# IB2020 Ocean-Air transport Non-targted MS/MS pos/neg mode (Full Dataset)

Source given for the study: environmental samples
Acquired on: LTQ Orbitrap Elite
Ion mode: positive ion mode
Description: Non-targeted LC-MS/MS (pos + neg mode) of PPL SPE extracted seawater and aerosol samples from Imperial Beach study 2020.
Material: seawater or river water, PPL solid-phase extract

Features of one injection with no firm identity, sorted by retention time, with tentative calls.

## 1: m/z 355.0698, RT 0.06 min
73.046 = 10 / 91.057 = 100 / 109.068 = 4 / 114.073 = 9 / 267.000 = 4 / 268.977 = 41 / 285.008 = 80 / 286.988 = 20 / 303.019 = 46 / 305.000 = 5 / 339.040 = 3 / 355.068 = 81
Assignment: Reads as siloxane background ion. This scan alone may not settle the call.

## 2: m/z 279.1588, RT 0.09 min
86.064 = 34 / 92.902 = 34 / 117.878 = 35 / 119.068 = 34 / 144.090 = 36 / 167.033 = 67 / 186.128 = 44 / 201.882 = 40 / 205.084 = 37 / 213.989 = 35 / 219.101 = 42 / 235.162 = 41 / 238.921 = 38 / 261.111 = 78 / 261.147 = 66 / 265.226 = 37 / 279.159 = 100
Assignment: Tentative composition C16H23O4+.

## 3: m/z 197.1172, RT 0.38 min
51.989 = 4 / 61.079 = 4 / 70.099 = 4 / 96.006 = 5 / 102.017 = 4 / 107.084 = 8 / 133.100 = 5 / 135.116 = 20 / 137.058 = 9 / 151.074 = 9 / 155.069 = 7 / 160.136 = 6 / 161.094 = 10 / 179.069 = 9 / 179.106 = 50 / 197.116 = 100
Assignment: [M+H]+ of C11H16O3; probably Loliolide, CC1(C)CC(O)CC2(C)OC(=O)C=C12 or a near isomer.
Chance of each structure for C11H16O3 [M+H]+: Loliolide, CC1(C)CC(O)CC2(C)OC(=O)C=C12, p=0.44 | not listed, p=0.56
Peaks: 107.084 C8H11+ | 133.100 C10H13+ | 135.116 C10H15+ | 137.058 C8H9O2+ | 151.074 C9H11O2+ | 155.069 C8H11O3+ | 179.106 C11H15O2+ | 197.116 precursor

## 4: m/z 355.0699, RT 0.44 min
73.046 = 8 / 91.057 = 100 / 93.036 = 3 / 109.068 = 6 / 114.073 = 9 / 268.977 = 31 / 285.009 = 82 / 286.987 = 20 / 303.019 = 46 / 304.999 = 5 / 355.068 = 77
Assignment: Reads as siloxane background ion. This scan alone may not settle the call.

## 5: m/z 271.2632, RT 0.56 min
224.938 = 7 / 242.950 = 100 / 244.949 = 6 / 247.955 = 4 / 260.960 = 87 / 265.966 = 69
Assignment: Composition C17H35O2+; not identified further. This scan alone may not settle the call. Some main peaks are unassigned, so the spectrum may be mixed.

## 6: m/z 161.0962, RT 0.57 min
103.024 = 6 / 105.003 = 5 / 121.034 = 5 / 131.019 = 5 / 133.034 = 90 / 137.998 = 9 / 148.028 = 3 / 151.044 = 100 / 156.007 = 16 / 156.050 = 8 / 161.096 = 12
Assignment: Tentative composition C11H13O+. This ion alone may not settle the call.

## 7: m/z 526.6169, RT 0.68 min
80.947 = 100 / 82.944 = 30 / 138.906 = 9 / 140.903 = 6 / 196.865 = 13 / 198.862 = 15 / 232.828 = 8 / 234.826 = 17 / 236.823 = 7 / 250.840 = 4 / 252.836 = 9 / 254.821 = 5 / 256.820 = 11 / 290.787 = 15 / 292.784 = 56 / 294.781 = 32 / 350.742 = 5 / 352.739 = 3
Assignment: Reads as inorganic or metal-containing ion.

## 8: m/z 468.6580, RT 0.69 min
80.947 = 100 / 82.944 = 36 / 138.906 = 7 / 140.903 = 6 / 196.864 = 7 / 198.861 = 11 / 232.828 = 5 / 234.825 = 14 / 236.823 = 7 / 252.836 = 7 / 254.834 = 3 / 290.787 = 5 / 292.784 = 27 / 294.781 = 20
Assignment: Reads as inorganic or metal-containing ion.

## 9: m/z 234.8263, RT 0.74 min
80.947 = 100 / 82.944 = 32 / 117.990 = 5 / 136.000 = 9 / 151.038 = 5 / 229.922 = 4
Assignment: Reads as inorganic or metal-containing ion.

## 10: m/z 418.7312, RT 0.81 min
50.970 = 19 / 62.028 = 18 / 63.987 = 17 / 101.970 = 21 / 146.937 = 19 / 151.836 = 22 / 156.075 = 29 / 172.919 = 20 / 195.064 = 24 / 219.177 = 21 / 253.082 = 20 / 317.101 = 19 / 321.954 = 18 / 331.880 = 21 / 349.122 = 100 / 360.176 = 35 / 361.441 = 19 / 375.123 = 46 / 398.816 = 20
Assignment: Reads as inorganic or metal-containing ion. This scan alone may not settle the call.

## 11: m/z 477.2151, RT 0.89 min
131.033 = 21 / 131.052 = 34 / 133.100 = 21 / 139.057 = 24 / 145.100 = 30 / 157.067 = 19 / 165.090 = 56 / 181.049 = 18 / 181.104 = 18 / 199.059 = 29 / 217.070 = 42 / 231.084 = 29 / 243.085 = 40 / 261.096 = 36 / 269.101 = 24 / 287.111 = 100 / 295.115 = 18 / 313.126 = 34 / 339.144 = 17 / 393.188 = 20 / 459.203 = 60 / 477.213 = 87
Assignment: Precursor loses H2O to 459.203. Low-mass fragments fit 145.100 C11H13+, 133.100 C10H13+, 131.033 C5H7O4+. Formula candidates: C22H37O9S+ (95% of fragment height). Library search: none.

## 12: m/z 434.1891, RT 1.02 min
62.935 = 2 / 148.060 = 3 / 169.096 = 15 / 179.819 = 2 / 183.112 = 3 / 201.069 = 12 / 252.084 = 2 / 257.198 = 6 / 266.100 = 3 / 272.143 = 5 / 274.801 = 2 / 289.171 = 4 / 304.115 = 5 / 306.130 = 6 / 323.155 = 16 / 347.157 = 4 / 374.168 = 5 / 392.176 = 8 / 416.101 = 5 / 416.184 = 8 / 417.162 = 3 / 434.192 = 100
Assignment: Precursor loses NH3 to 417.162, C2H2O to 392.176. Low-mass fragments fit 169.096 C8H13N2O2+, 148.060 C5H10NO4+. No formula scored well. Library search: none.

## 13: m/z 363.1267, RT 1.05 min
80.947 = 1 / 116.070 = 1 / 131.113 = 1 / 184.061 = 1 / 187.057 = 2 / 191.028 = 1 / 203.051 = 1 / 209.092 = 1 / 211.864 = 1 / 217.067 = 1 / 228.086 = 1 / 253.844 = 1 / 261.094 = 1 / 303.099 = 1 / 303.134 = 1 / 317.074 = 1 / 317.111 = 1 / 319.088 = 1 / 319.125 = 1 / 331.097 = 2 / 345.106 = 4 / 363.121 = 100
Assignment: Precursor loses C6H10O4 to 217.067. Low-mass fragments fit 116.070 C5H10NO2+. No formula scored well. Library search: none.

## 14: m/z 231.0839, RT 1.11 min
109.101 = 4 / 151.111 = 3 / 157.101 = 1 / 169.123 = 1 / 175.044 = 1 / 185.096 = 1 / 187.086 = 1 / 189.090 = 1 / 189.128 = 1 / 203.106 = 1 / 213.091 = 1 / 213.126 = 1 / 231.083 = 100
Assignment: Composition C8H16NaO6+; not identified further. This ion alone may not settle the call.

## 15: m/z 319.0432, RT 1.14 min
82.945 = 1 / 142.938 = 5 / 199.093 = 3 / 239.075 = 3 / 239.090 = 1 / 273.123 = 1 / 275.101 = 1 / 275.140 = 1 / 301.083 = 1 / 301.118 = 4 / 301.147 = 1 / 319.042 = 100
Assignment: Tentative composition C11H12KN4O5+. This ion alone may not settle the call.
